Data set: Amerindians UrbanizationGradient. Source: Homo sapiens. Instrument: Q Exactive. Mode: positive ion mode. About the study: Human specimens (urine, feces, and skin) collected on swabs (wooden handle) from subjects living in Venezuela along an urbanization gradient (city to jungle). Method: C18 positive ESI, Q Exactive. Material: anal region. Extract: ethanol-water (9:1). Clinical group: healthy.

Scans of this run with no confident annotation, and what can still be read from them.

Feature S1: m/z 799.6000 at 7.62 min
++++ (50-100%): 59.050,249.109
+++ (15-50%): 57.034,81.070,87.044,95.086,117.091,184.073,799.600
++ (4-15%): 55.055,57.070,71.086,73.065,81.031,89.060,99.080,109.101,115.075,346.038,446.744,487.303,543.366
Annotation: By mass alone: 115.075 C6H11O2+, 109.101 C8H13+, 95.086 C7H11+, 89.060 C4H9O2+, 87.044 C4H7O2+, 81.070 C6H9+, 73.065 C4H9O+, 71.086 C5H11+, 59.050 C3H7O+, 57.070 C4H9+, 57.034 C3H5O+, 55.055 C4H7+.

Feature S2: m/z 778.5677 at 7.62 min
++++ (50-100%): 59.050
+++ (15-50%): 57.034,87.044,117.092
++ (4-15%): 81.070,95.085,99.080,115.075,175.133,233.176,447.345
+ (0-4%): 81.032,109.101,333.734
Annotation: By mass alone: 117.092 C6H13O2+, 115.075 C6H11O2+, 87.044 C4H7O2+, 59.050 C3H7O+, 57.034 C3H5O+.

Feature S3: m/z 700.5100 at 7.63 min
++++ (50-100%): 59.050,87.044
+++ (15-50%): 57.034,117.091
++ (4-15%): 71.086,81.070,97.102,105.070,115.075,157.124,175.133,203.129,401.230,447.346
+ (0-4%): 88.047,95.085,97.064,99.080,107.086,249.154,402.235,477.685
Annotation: By mass alone: 117.091 C6H13O2+, 87.044 C4H7O2+, 81.070 C6H9+, 59.050 C3H7O+, 57.034 C3H5O+.

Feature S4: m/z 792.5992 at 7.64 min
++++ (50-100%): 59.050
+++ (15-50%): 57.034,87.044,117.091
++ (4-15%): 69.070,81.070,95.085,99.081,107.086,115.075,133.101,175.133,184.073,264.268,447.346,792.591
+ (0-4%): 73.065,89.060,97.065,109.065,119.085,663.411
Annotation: By mass alone: 117.091 C6H13O2+, 99.081 C6H11O+, 95.085 C7H11+, 87.044 C4H7O2+, 81.070 C6H9+, 59.050 C3H7O+, 57.034 C3H5O+.

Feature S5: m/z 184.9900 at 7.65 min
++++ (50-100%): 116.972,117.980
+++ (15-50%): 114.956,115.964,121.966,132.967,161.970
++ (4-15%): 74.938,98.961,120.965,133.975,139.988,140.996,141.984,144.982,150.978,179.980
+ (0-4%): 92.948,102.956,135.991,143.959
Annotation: Likely inorganic or metal-containing ion. (p = 0.80)

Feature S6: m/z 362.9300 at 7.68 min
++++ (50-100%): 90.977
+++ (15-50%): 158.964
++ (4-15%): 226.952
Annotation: Probably not a sample metabolite as such: salt cluster ion, C2H9O10SNa6+. (p = 0.97)

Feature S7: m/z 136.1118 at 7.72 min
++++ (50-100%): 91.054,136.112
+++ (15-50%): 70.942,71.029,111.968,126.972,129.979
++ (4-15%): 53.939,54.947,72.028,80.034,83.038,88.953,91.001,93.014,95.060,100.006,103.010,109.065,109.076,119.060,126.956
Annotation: Tentative composition C9H14N+.

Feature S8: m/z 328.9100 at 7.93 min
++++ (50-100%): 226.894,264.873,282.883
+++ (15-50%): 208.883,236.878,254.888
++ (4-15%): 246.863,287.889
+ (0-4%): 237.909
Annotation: Likely inorganic or metal-containing ion. (p = 0.80)

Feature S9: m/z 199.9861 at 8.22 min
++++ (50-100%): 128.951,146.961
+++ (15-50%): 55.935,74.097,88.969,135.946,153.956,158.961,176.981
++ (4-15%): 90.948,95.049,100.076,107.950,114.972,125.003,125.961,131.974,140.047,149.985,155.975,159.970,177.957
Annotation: Likely inorganic or metal-containing ion. (p = 0.80)

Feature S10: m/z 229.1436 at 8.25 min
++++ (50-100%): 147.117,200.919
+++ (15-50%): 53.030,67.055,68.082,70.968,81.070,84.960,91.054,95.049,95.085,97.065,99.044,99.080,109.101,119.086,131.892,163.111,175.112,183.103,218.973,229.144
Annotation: Tentative composition C12H21O4+. (p = 0.59).
Peaks:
  67.055 = C5H7+
  81.070 = C6H9+
  91.054 = C7H7+
  95.049 = C6H7O+
  95.085 = C7H11+
  97.065 = C6H9O+
  99.044 = C5H7O2+
  99.080 = C6H11O+
  109.101 = C8H13+
  119.086 = C9H11+
  147.117 = C11H15+ (loss of CH6O4)
  163.111 = C11H15O+ (loss of CH6O3)
  175.112 = C12H15O+ (loss of 3 H2O)
  183.103 = C10H15O3+ (loss of C2H6O)
  229.144 = C12H21O4+ precursor

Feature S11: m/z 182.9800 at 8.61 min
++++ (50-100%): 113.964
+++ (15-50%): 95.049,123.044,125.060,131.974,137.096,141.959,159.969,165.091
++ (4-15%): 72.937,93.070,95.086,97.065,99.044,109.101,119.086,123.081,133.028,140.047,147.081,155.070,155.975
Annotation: Probably not a sample metabolite as such: iron adduct ion, FeC6H9NS+. A better scan would help confirm this. (p = 0.70)

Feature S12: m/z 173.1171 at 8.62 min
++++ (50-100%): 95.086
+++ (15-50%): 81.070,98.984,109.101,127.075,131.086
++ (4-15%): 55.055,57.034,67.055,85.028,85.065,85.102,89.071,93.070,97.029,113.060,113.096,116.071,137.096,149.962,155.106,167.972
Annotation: Ion C9H17O3+, likely [M+H]+ of C9H16O3; structure open. A better scan would help confirm this. (p = 0.86).
Peaks:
  55.055 = C4H7+
  57.034 = C3H5O+
  67.055 = C5H7+
  81.070 = C6H9+ (loss of C3H8O3)
  85.028 = C4H5O2+ (loss of C5H12O)
  85.065 = C5H9O+ (loss of C4H8O2)
  85.102 = C6H13+ (loss of C3H4O3)
  93.070 = C7H9+ (loss of C2H8O3)
  95.086 = C7H11+ (loss of C2H6O3)
  109.101 = C8H13+ (loss of CH2O2 + H2O)
  113.060 = C6H9O2+ (loss of C3H8O)
  113.096 = C7H13O+ (loss of C2H4O2)
  127.075 = C7H11O2+ (loss of C2H6O)
  137.096 = C9H13O+ (loss of 2 H2O)
  155.106 = C9H15O2+ (loss of H2O)

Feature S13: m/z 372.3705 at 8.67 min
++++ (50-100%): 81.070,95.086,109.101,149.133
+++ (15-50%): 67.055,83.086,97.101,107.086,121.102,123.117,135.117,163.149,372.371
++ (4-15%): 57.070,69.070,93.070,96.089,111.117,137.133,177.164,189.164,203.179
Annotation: Tentative composition C27H47+. Class: Steroids and steroid derivatives. The selected precursor is its M+1 isotope peak. (p = 0.89)

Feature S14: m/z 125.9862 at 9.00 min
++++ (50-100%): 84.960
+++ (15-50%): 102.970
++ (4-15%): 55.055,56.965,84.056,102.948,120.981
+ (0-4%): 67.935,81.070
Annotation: Probably not a sample metabolite as such: calcium adduct ion, CaC3H4NO2+. (p = 0.65)

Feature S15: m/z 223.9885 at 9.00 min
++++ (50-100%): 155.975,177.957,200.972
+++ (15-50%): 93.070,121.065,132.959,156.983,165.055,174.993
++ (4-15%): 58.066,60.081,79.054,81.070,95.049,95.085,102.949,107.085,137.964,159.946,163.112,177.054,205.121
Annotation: Likely inorganic or metal-containing ion. (p = 0.80)
